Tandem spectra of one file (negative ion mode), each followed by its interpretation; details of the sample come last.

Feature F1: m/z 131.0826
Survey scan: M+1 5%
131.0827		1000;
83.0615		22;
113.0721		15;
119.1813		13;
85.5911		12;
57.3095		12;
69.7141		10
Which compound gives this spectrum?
Ion formula C5H11N2O2-; adduct and structure open. RT 528 s. Energy setting: 57.

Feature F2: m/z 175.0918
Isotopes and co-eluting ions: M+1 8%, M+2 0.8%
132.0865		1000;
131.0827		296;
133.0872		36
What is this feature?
Tentative composition C6H12N3O3-. The selected precursor is its M+1 isotope peak. RT 525 s. Energy setting: 57.

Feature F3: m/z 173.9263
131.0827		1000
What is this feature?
Likely metal adduct ion. A better scan would help confirm this. (p = 0.84) The spectrum may be mixed. RT 525 s. Energy setting: 57.

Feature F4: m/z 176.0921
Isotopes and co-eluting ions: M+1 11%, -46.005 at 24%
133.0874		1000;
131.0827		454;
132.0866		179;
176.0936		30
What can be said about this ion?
Neutral losses: HNCO to 133.0874. RT 527 s. Energy setting: 57.

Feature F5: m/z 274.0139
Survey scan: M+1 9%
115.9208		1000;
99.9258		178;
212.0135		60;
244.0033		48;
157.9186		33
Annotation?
Likely inorganic or metal-containing ion. (p = 0.80). RT 528 s. Energy setting: 57.

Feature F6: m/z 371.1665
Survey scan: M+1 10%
131.0827		1000 C5H11N2O2-;
174.0885		526 C6H12N3O3- loss of C6H12N3NaO3;
328.1609		34
Best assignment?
Tentative composition C12H24N6NaO6-. This ion alone may not settle the call. (p = 0.87). RT 530 s. Energy setting: 57.

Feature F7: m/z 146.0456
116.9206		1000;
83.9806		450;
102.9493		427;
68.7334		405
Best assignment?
Ion formula C5H8NO4-; adduct and structure open. A better scan would help confirm this. Much of the strong signal is not assigned to this ion. The spectrum may be mixed. RT 527 s. Energy setting: 57.

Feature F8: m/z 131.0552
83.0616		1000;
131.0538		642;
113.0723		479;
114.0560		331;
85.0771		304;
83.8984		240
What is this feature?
Unknown. The spectrum may be mixed. RT 525 s. Energy setting: 57.

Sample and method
Organism listed for the study: Eggerthella lenta
MS platform: Thermo Q Exactive HF hybrid Orbitrap
Sample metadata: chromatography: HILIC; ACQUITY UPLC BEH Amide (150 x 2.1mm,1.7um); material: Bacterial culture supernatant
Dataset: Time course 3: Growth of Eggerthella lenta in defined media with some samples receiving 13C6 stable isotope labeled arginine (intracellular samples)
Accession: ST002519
